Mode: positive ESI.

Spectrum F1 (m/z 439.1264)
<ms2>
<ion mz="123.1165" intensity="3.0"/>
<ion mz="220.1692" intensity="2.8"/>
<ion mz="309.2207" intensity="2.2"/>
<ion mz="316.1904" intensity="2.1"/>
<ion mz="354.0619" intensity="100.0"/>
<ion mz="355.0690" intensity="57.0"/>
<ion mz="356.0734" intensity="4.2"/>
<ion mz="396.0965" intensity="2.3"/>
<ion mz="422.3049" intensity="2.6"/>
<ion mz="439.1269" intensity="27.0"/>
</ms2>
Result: Ion formula probably C23H25ClNaO5+. Estimated probability 0.83. Elutes at 460 s.
Fragment ions: 354.0619: C18H16ClNaO4+•; 355.0690: C18H17ClNaO4+ loss of C5H8O; 439.1269: C23H25ClNaO5+ (precursor)

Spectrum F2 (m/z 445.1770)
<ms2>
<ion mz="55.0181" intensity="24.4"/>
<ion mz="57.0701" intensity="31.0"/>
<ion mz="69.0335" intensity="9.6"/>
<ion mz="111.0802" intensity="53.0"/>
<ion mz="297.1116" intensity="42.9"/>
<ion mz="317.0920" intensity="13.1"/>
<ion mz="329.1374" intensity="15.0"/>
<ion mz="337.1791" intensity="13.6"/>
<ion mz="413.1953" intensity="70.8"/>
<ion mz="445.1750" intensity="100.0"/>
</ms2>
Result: Ion formula probably C26H30KO4+. Another ion of the same compound would help confirm this. Estimated probability 0.51. Elutes at 461 s.
Fragment ions: 55.0181: C3H3O+; 57.0701: C4H9+; 69.0335: C4H5O+; 111.0802: C7H11O+; 297.1116: C18H17O4+ loss of C8H13K; 317.0920: C19H18KO2+ loss of C7H12O2; 337.1791: C22H25O3+ loss of C4H5KO; 445.1750: C26H30KO4+ (precursor)

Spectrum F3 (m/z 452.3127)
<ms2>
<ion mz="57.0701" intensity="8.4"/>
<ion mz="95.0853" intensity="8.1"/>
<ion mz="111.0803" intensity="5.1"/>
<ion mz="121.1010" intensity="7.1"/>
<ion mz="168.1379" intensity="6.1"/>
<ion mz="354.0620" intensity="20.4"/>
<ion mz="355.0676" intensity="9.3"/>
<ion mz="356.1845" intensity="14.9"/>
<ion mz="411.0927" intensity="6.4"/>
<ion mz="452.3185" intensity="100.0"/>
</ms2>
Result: Fragments with one fitting formula: 168.1379 C10H18NO+, 121.1010 C9H13+, 111.0803 C7H11O+, 95.0853 C7H11+, 57.0701 C4H9+. Elutes at 464 s.

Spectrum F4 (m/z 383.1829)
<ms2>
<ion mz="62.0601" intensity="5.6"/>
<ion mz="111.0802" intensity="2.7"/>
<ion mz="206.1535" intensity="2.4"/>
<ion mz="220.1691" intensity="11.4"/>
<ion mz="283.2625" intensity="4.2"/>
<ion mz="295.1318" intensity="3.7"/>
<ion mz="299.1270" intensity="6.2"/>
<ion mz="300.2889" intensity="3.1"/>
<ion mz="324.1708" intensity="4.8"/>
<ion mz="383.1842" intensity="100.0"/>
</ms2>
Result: Fragments with one fitting formula: 111.0802 C7H11O+, 62.0601 C2H8NO+. Elutes at 467 s.

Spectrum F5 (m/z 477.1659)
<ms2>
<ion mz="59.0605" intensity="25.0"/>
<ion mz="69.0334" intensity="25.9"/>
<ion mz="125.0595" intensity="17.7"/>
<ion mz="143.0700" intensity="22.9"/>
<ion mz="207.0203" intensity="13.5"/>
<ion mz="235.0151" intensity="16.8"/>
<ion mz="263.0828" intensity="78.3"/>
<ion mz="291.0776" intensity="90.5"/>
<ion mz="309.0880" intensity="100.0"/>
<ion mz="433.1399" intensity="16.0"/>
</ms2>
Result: Fragments with one fitting formula: 143.0700 C7H11O3+, 125.0595 C7H9O2+, 69.0334 C4H5O+, 59.0605 C2H7N2+. Elutes at 468 s.

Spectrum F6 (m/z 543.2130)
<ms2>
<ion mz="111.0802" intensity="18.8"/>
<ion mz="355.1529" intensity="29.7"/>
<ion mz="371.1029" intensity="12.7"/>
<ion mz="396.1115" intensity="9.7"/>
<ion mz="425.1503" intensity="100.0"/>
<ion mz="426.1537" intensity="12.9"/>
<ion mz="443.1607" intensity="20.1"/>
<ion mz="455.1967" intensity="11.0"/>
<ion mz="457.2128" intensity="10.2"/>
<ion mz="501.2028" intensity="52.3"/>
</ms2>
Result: Neutral losses: C2H2O to 501.2028, C3H2O3 to 457.2128. Fragments with one fitting formula: 111.0802 C7H11O+. Elutes at 471 s.

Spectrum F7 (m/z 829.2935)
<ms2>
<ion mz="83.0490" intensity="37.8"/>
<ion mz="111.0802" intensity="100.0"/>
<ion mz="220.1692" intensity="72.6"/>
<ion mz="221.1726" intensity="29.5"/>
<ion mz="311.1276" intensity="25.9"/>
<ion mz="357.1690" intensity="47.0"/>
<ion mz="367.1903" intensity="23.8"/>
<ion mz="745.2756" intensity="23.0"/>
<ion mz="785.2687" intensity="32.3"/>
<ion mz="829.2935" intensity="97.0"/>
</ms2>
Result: Fragments with one fitting formula: 111.0802 C7H11O+, 83.0490 C5H7O+. Elutes at 472 s.

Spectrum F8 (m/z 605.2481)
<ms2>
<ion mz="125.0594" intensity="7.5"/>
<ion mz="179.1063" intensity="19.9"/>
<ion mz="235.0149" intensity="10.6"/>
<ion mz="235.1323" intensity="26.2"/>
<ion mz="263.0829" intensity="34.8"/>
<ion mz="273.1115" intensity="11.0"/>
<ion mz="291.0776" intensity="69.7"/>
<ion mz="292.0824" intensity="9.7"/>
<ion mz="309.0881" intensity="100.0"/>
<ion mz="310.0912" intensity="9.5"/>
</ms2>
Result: Fragments with one fitting formula: 125.0594 C7H9O2+. Elutes at 473 s.

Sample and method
Organism: Alternaria
Mass spectrometer: Q Exactive
Extract: ethyl acetate
Time: 3 weeks
Material: fungal culture extract
Method: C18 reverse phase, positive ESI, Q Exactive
Study: Chemical and Genetic Fungal Diversity
